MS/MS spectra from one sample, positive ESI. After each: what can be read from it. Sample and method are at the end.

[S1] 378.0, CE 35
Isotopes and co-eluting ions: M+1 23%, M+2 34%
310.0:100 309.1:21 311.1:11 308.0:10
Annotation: Reads as inorganic or metal-containing ion. Retention time: 2787 s.

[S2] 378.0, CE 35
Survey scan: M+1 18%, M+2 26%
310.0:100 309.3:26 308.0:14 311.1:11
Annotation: [M+H]+ of C15H16Cl3N3O2; best candidate, uncertain: Prochloraz, CCCN(CCOc1c(Cl)cc(Cl)cc1Cl)C(=O)n1ccnc1. What was isolated is the M+2 isotope of that ion. Retention time: 2783 s.

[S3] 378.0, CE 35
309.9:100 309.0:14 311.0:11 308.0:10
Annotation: Reads as inorganic or metal-containing ion. A better scan would help confirm this. Retention time: 2782 s.

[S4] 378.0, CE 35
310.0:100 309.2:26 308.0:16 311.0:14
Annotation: Reads as inorganic or metal-containing ion. A better scan would help confirm this. Retention time: 2796 s.

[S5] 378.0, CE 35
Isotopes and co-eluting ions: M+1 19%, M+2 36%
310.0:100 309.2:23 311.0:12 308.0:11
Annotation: Reads as inorganic or metal-containing ion. A better scan would help confirm this. Retention time: 2788 s.

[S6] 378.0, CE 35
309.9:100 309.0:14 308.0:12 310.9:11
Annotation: Reads as inorganic or metal-containing ion. A better scan would help confirm this. Retention time: 2792 s.

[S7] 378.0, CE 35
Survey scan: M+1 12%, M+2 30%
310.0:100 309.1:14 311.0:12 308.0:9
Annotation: [M+H]+ of C15H16Cl3N3O2; best candidate, uncertain: Prochloraz, CCCN(CCOc1c(Cl)cc(Cl)cc1Cl)C(=O)n1ccnc1. What was isolated is the M+2 isotope of that ion. Retention time: 2780 s.

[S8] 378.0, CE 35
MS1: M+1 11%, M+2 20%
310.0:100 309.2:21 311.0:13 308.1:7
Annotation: Ion formula probably C15H17Cl3N3O2+. What was isolated is the M+2 isotope of that ion. Retention time: 2782 s.

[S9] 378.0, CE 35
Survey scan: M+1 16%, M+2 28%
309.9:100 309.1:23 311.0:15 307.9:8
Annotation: Reads as inorganic or metal-containing ion. A better scan would help confirm this. Retention time: 2785 s.

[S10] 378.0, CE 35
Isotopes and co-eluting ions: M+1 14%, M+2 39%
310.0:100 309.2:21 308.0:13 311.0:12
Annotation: Ion formula probably C15H17Cl3N3O2+. What was isolated is the M+2 isotope of that ion. Retention time: 2781 s.

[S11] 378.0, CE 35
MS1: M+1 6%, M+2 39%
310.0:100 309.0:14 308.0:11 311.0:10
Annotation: [M+H]+ of C15H16Cl3N3O2; best candidate, uncertain: Prochloraz, CCCN(CCOc1c(Cl)cc(Cl)cc1Cl)C(=O)n1ccnc1. What was isolated is the M+2 isotope of that ion. Retention time: 2784 s.

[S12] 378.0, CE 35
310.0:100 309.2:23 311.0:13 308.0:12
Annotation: Reads as inorganic or metal-containing ion. A better scan would help confirm this. Retention time: 2791 s.

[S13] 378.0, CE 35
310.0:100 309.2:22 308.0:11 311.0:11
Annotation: Reads as inorganic or metal-containing ion. A better scan would help confirm this. Retention time: 2795 s.

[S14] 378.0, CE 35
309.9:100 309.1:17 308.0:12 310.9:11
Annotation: Reads as inorganic or metal-containing ion. Retention time: 2794 s.

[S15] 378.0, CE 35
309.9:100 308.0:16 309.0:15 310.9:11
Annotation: Reads as inorganic or metal-containing ion. Retention time: 2792 s.

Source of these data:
Listed for the study as a whole: Arabidopsis thaliana, blank sample
Acquired on: LTQ-FT (Thermo Fisher Scientific)
Run details: tissue: leaf; ecotype: Col-0; organism: Arabidopsis thaliana; genotype: wild-type
Project: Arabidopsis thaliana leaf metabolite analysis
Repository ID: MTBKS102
